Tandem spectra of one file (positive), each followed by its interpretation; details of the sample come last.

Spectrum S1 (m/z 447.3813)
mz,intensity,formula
85.1037,3,
135.0785,3,
139.0758,4,C8H11O2+
149.0240,29,
165.0919,11,C10H13O2+
167.0360,4,
205.1241,4,
307.1945,6,
343.2027,3,
370.2235,3,
387.3554,3,
401.3705,4,
405.3726,66,C27H49O2+ loss of C2H2O
411.3600,3,
429.3704,40,
430.3780,4,
447.3841,100,C29H51O3+ (precursor)
-> Ion formula probably C29H51O3+. Retention time: 6.0 min.
Candidates for C29H50O3 [M+H]+, with the chance of each: Tocopherylquinone, CC1=C(C)C(=O)C(CCC(C)(O)CCCC(C)CCCC(C)CCCC(C)C)=C(C)C1=O 0.47 | CCCCCCCCCCCCCCCCC(C)(O)CCC1=C(C)C(=O)C(C)=C(C)C1=O 0.04 | none of these 0.49

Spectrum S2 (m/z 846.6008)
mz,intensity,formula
184.0739,11,C5H15NO4P+
397.3828,15,C29H49+
432.4189,7,C29H54NO+
663.5236,1,
759.5735,4,
761.5822,1,
810.5917,1,
824.5444,1,
828.5957,1,C49H83NO7P+ loss of H2O
828.6345,1,
846.5991,100,C49H85NO8P+ (precursor)
-> Ion formula probably C49H85NO8P+. Likely class: Glycerophospholipids. Retention time: 6.7 min.

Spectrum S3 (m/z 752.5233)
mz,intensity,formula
146.9808,2,
383.3320,1,C27H43O+
547.4606,1,
547.4836,2,
555.5120,2,
563.5007,1,
569.4525,11,
572.5241,1,C34H70NO5+
572.5439,1,
573.5272,4,C38H69O3+
573.5541,1,
693.4517,12,C37H67NaO8P+ loss of C3H9N
717.5476,1,
734.5349,1,
735.4399,1,
735.4753,1,
735.5688,2,
750.1219,1,
750.1423,1,
752.5172,100,C40H76NNaO8P+ (precursor)
-> C40H76NNaO8P+; most likely C40H76NO8P as [M+Na]+. No structure assigned. Likely class: Glycerophospholipids. Retention time: 5.7 min.

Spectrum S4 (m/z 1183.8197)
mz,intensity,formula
184.0739,17,C9H12O4+•
717.5931,85,
718.5941,58,
719.5950,20,
745.4735,4,C46H65O8+
758.5793,6,
759.5673,4,C51H76NaO3+
770.5485,4,
780.5457,5,
781.0562,6,
782.5674,69,
783.5721,37,
784.5715,11,
784.6004,4,
785.5891,5,
804.5533,45,
805.5762,4,
806.5663,8,
807.5710,9,
808.5814,3,
809.5721,5,
828.5573,6,
829.5439,4,
832.5896,9,C52H80O8+•
832.6112,5,
833.5670,4,C53H78NaO6+
833.5896,4,
1183.8346,100,
-> Ion formula probably C74H112NaO10+. Another ion of the same compound would help confirm this. Retention time: 6.2 min.

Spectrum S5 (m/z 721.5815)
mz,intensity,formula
184.0732,31,C5H15NO4P+
185.0723,2,
721.5822,100,C39H82N2O7P+ (precursor)
-> C39H82N2O7P+; most likely C39H81N2O7P as [M+H]+. No structure assigned. Retention time: 5.6 min.

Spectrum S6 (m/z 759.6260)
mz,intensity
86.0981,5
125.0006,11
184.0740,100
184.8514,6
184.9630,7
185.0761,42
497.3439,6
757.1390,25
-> Ion formula probably C43H86N2O6P+. What was isolated is the M+2 isotope of that ion. Retention time: 6.3 min.

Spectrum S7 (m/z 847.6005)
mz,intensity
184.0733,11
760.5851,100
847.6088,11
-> Ion formula probably C49H85NO8P+. What was isolated is the M+1 isotope of that ion. Retention time: 6.7 min.

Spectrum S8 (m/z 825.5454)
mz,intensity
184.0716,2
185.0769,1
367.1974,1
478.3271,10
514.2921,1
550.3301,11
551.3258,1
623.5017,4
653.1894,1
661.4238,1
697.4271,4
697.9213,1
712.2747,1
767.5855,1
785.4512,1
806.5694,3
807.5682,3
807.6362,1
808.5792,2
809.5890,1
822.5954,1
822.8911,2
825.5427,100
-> Ion formula probably C47H79NaO8P+. Another ion of the same compound would help confirm this. Retention time: 6.1 min.

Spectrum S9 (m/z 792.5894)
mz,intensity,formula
184.0739,20,C5H15NO4P+
734.5698,13,
784.5868,1,
790.0482,1,
792.5915,100,C46H83NO7P+ (precursor)
-> Likely the lipid PC O-38:6 (C46H82NO7P, [M+H]+). This scan alone may not settle the call. Retention time: 6.6 min.

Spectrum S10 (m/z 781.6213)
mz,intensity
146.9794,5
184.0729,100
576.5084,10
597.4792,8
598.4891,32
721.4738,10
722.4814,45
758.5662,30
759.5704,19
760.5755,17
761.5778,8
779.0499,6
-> Lipid SM 40:4;O2 (C45H85N2O6P, [M+H]+); chains and positions are not fixed. Retention time: 6.3 min.

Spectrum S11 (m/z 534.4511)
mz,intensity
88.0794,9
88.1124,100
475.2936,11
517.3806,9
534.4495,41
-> Low-mass fragments fit 88.1124 C5H14N+. Ranked ion formulas (unconfirmed): C33H60NO4+ 0.25. Retention time: 5.6 min.

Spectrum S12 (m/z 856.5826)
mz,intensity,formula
184.0730,1,
651.5286,1,
673.5154,13,
797.5062,16,C45H75NaO8P+ loss of C3H9N
798.5980,2,
834.5930,2,
835.6044,2,
856.5805,100,C48H84NNaO8P+ (precursor)
-> C48H84NNaO8P+; most likely C48H84NO8P as [M+Na]+. No structure assigned. Likely class: Glycerophospholipids. Retention time: 6.8 min.

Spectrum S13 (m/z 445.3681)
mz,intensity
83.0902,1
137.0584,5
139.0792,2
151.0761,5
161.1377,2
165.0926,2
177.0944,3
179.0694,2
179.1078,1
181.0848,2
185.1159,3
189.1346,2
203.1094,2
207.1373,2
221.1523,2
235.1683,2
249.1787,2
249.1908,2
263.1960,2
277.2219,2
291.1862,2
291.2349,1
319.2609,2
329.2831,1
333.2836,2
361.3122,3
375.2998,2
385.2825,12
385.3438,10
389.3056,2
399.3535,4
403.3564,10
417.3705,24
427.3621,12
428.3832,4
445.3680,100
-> Ion formula probably C29H49O3+. This scan alone may not settle the call. Retention time: 6.5 min.

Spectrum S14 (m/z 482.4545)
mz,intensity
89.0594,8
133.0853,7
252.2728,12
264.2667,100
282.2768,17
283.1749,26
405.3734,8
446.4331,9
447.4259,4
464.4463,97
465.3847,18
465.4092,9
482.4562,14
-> Ion formula probably C30H60NO3+. This scan alone may not settle the call. Retention time: 5.6 min.

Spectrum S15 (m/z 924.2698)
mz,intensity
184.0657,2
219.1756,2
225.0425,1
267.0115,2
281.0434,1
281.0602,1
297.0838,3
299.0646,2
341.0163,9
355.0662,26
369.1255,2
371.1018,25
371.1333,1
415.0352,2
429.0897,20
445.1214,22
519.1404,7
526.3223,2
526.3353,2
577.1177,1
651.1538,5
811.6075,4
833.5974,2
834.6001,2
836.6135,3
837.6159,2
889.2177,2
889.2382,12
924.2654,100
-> Likely siloxane background ion. Retention time: 6.8 min.

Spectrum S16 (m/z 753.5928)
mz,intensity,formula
146.9805,9,
184.0735,41,C5H15NO4P+
384.3398,3,
548.4717,12,
564.5057,5,
569.4491,4,
570.4545,40,
570.4960,5,
693.4423,7,
694.4471,59,
736.5328,9,
753.5903,100,C43H82N2O6P+ (precursor)
-> Ion formula probably C43H82N2O6P+. Retention time: 5.6 min.

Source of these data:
Species: Rattus norvegicus
Time: 52 weeks of diet
Feeding state: Fast
Method: reversed phase LC-QTOF
Genotype: low capacity runner
Material: plasma
Treatment: ad libitum feeding
Data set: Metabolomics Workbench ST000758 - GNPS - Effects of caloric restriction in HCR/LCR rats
